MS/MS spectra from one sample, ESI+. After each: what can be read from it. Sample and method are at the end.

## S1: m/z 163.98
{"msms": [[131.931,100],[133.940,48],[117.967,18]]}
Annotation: Likely inorganic or metal-containing ion. This scan alone may not settle the call. tR 17.3 min.

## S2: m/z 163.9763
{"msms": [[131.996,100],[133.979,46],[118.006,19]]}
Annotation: Likely inorganic or metal-containing ion. This scan alone may not settle the call. tR 17.5 min.

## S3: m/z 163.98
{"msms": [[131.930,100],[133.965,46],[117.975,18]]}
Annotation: Likely inorganic or metal-containing ion. This scan alone may not settle the call. tR 17.5 min.

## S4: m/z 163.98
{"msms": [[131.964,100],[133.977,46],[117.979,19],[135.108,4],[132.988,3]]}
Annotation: Likely inorganic or metal-containing ion. This scan alone may not settle the call. tR 17.5 min.

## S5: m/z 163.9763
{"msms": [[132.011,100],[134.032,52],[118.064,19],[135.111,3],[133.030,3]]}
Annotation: Likely inorganic or metal-containing ion. This scan alone may not settle the call. tR 17.7 min.

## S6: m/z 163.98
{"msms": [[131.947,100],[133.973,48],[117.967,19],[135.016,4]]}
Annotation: Likely inorganic or metal-containing ion. This scan alone may not settle the call. tR 17.4 min.

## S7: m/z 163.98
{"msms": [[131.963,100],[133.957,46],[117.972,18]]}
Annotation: Likely inorganic or metal-containing ion. tR 17.5 min.

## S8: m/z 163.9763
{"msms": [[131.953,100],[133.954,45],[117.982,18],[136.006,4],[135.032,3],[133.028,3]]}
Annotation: Likely inorganic or metal-containing ion. This scan alone may not settle the call. tR 17.7 min.

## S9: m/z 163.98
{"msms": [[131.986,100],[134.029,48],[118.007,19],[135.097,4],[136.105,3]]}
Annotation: Likely inorganic or metal-containing ion. This scan alone may not settle the call. tR 17.4 min.

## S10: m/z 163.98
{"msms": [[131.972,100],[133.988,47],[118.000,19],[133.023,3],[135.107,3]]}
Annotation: Likely inorganic or metal-containing ion. This scan alone may not settle the call. tR 17.5 min.

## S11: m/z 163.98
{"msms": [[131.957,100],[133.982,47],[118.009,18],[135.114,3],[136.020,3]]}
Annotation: Likely inorganic or metal-containing ion. This scan alone may not settle the call. tR 17.4 min.

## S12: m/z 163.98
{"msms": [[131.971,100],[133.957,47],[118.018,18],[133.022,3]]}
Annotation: Likely inorganic or metal-containing ion. tR 17.3 min.

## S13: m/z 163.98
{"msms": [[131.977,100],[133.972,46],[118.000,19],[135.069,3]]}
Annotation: Likely inorganic or metal-containing ion. This scan alone may not settle the call. tR 17.4 min.

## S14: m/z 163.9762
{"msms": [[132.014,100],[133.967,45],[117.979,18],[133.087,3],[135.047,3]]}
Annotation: Likely inorganic or metal-containing ion. This scan alone may not settle the call. tR 17.6 min.

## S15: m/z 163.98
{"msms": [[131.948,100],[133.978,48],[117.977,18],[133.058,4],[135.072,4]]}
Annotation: Likely iron adduct ion: FeC6H6NO+. This scan alone may not settle the call. tR 17.4 min.

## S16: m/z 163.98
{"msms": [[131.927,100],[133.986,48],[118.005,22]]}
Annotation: Likely inorganic or metal-containing ion. tR 17.7 min.

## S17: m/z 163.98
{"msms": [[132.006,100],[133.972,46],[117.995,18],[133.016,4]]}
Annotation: Likely inorganic or metal-containing ion. This scan alone may not settle the call. tR 17.6 min.

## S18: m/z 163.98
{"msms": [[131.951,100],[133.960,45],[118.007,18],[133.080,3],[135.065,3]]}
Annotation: Likely inorganic or metal-containing ion. This scan alone may not settle the call. tR 17.3 min.

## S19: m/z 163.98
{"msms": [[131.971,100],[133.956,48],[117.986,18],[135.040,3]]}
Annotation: Likely inorganic or metal-containing ion. This scan alone may not settle the call. tR 17.3 min.

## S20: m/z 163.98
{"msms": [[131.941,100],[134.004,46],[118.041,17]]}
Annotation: Likely inorganic or metal-containing ion. This scan alone may not settle the call. tR 17.5 min.

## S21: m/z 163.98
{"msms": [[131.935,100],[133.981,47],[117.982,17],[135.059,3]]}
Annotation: Likely inorganic or metal-containing ion. This scan alone may not settle the call. tR 17.5 min.

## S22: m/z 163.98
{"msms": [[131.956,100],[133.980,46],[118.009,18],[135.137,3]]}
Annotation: Likely inorganic or metal-containing ion. This scan alone may not settle the call. tR 17.6 min.

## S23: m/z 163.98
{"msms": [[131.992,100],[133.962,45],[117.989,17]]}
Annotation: Likely chromium adduct ion: CrC5H6NO2+. This scan alone may not settle the call. tR 17.6 min.

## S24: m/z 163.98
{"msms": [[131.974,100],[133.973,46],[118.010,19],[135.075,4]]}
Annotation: Likely inorganic or metal-containing ion. This scan alone may not settle the call. tR 17.2 min.

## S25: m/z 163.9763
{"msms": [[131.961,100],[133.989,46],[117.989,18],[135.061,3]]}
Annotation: Likely inorganic or metal-containing ion. This scan alone may not settle the call. tR 17.7 min.

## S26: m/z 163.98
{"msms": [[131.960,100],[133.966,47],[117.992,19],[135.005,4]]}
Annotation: Likely inorganic or metal-containing ion. This scan alone may not settle the call. tR 17.4 min.

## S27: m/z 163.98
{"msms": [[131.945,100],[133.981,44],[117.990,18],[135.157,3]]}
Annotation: Likely iron adduct ion: FeC6H6NO+. This scan alone may not settle the call. tR 17.6 min.

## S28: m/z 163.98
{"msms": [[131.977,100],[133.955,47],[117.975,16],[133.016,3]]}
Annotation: Likely inorganic or metal-containing ion. This scan alone may not settle the call. tR 17.3 min.

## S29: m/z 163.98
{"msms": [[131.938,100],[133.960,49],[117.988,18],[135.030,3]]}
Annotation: Likely inorganic or metal-containing ion. tR 17.3 min.

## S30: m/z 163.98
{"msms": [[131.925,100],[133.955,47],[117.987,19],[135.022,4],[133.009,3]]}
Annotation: Likely inorganic or metal-containing ion. This scan alone may not settle the call. tR 17.6 min.

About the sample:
Instrument: LTQ Orbitrap Velos (Thermo Scientific)
Preparation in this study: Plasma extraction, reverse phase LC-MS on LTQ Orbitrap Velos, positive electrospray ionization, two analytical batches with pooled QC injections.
Run type: pooled QC
Project: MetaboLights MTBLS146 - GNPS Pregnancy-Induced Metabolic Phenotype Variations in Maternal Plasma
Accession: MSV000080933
